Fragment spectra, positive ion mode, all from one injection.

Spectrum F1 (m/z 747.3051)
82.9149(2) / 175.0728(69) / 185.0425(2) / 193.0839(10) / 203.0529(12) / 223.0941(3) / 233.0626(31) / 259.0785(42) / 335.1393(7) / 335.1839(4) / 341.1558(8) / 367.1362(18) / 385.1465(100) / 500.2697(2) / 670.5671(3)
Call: Tentative composition C32H52NaO18+. This ion alone may not settle the call. (p = 0.81). It comes off at 276 s.

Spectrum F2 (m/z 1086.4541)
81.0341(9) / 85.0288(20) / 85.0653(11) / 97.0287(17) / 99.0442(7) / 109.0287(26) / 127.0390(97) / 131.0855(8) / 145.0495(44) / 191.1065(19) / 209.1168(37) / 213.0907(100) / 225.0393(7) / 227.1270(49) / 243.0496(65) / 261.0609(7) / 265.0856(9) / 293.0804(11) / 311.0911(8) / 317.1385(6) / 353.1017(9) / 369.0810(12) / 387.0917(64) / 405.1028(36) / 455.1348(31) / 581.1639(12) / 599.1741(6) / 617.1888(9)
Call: Ion C54H72NO22+, likely [2M+NH4]+ of C27H34O11; structure open. This ion alone may not settle the call. (p = 0.84). It comes off at 316 s.

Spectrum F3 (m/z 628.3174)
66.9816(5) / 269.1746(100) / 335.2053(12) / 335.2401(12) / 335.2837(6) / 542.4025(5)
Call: Fragments: 335.2053 C16H31O7+, 269.1746 C15H25O4+. Tentative composition C27H50NO15+. (p = 0.72). It comes off at 318 s.
Structure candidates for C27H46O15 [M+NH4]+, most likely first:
  0.14 CC(C)(OC1OC(CO)C(O)C(O)C1O)C1CCC(O)(COC2(CO)OC(CO)C(O)C2O)C2CC(=O)C(C)(O)C2C1
  0.86 something else

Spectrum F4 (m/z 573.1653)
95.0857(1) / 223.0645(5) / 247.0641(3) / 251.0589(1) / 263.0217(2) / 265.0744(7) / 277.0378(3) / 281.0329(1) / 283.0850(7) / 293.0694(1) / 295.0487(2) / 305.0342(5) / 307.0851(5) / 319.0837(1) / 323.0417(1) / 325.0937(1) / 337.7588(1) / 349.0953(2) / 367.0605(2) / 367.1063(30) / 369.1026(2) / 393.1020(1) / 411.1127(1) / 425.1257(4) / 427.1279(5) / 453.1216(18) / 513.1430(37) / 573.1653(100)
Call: Mass differences fit C2H4O2 to 513.1430. Ranked ion formulas (unconfirmed): C25H33O13S+ (97% of fragment height). It comes off at 327 s.

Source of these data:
Source: Pycnanthemum tenuifolium
Instrument: Orbitrap Fusion
Sample: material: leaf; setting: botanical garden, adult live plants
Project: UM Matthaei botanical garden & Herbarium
Keywords: Plant peptides
MassIVE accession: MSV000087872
